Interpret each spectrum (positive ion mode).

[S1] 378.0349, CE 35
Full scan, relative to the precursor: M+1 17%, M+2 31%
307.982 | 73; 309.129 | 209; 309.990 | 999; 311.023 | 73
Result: Likely inorganic or metal-containing ion. A better scan would help confirm this. (p = 0.78). tR 34.6 min.

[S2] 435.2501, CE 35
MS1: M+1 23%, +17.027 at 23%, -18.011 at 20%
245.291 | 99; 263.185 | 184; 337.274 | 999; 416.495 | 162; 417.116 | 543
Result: Tentatively the lipid LPA 18:2 (C21H39O7P, [M+H]+). (p = 0.55). tR 34.6 min.
Peak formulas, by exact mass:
  m/z 337.274 C21H37O3+ (H3PO4 lost)

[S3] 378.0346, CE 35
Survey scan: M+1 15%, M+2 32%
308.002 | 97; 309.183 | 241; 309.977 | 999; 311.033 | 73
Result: Likely inorganic or metal-containing ion. A better scan would help confirm this. (p = 0.78). tR 34.6 min.

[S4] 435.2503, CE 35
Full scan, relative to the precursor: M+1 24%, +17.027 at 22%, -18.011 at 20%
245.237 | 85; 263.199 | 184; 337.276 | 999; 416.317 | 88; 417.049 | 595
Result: Ion formula probably C21H40O7P+. (p = 0.55). tR 34.6 min.
Peak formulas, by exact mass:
  m/z 337.276 C21H37O3+ (H3PO4 lost)
  m/z 263.199 C17H27O2+ (C4H13O5P lost)

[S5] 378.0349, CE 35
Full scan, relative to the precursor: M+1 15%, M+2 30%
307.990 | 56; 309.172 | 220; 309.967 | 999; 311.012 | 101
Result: Likely inorganic or metal-containing ion. A better scan would help confirm this. (p = 0.78). tR 34.6 min.

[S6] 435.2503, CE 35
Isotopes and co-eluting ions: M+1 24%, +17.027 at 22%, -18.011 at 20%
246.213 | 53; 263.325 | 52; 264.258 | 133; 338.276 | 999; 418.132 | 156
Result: Ion formula probably C21H40O7P+. A better scan would help confirm this. Much of the strong signal is not assigned to this ion. tR 34.6 min.

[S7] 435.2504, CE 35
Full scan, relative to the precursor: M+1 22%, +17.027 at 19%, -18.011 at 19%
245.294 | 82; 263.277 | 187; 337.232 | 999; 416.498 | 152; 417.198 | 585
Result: Likely the lipid LPA 18:2 (C21H39O7P, [M+H]+). A better scan would help confirm this. (p = 0.71). tR 34.6 min.

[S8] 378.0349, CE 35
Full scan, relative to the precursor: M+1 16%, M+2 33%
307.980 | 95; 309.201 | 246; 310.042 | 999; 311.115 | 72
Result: Likely inorganic or metal-containing ion. A better scan would help confirm this. (p = 0.78). tR 34.6 min.

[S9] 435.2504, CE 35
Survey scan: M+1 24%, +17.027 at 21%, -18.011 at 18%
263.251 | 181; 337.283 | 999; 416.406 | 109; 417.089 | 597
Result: Ion formula probably C21H40O7P+. A better scan would help confirm this. Much of the strong signal is not assigned to this ion. tR 34.7 min.

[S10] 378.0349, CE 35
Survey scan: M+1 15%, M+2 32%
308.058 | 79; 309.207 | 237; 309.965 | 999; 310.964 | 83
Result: Likely inorganic or metal-containing ion. (p = 0.80). tR 34.7 min.

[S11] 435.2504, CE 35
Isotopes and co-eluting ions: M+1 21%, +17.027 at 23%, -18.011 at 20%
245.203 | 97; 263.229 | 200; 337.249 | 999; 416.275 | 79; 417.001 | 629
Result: Likely the lipid LPA 18:2 (C21H39O7P, [M+H]+). A better scan would help confirm this. (p = 0.71). tR 34.7 min.
Peak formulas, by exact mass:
  m/z 337.249 C17H38O4P+ (C4H2O3 lost)

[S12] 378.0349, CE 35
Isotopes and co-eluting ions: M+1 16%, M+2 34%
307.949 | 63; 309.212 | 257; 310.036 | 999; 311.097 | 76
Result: Likely inorganic or metal-containing ion. A better scan would help confirm this. (p = 0.78). tR 34.7 min.

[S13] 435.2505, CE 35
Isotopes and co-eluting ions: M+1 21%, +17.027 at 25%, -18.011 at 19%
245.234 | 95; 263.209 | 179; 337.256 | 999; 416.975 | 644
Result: Ion formula probably C21H40O7P+. A better scan would help confirm this. tR 34.7 min.

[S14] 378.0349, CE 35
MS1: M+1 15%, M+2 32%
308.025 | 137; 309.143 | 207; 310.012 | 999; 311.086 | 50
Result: Likely inorganic or metal-containing ion. A better scan would help confirm this. (p = 0.78). tR 34.7 min.

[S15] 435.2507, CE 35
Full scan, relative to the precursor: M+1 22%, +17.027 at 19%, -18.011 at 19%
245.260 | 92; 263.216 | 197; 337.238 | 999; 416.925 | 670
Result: Likely the lipid LPA 18:2 (C21H39O7P, [M+H]+). A better scan would help confirm this. (p = 0.71). tR 34.8 min.
Peak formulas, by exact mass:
  m/z 337.238 C20H33O4+ (CH7O3P lost)

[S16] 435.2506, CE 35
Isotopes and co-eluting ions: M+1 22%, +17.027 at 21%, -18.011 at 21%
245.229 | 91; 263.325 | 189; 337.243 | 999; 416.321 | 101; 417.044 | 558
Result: Ion formula probably C21H40O7P+. A better scan would help confirm this. Much of the strong signal is not assigned to this ion. tR 34.8 min.

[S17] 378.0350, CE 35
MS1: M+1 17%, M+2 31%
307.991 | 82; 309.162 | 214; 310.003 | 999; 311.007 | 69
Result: Likely inorganic or metal-containing ion. A better scan would help confirm this. (p = 0.78). tR 34.8 min.

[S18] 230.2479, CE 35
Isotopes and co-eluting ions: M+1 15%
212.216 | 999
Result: Ion formula probably C14H32NO+. Much of the strong signal is not assigned to this ion. tR 34.8 min.

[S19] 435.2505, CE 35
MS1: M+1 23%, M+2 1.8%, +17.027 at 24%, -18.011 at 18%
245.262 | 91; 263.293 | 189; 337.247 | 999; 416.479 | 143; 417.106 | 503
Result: Likely the lipid LPA 18:2 (C21H39O7P, [M+H]+). A better scan would help confirm this. (p = 0.71). tR 34.8 min.
Peak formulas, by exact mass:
  m/z 337.247 C17H38O4P+ (C4H2O3 lost)

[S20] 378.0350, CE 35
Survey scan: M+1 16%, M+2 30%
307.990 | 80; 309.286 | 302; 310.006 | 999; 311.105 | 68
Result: Likely inorganic or metal-containing ion. A better scan would help confirm this. (p = 0.78). tR 34.8 min.

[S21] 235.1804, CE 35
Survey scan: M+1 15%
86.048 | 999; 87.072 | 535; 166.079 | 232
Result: Ion formula probably C14H23N2O+. (p = 0.61). tR 34.8 min.

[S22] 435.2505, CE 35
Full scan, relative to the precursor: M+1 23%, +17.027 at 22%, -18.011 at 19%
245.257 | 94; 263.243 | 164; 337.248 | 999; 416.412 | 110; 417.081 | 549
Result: Likely the lipid LPA 18:2 (C21H39O7P, [M+H]+). A better scan would help confirm this. (p = 0.71). tR 34.8 min.
Peak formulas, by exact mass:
  m/z 337.248 C17H38O4P+ (C4H2O3 lost)

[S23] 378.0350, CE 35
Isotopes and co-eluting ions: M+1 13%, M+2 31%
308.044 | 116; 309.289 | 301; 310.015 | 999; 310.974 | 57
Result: Likely inorganic or metal-containing ion. A better scan would help confirm this. (p = 0.78). tR 34.9 min.

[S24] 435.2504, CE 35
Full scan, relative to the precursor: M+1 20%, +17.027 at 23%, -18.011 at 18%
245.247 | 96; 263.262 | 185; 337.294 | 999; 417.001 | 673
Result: Ion formula probably C21H40O7P+. A better scan would help confirm this. Much of the strong signal is not assigned to this ion. tR 34.9 min.

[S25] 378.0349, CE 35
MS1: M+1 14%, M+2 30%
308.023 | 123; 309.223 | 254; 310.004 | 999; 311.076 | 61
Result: Likely inorganic or metal-containing ion. A better scan would help confirm this. (p = 0.78). tR 34.9 min.

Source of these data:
Listed for the study as a whole: Jatropha curcas, blank sample
MS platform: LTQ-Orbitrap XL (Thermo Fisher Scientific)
Sample metadata: tissue: fruit; isolate: KDRI2022_SE15_JC0002; organism: Jatropha curcas; dev stage: stage 2
Title: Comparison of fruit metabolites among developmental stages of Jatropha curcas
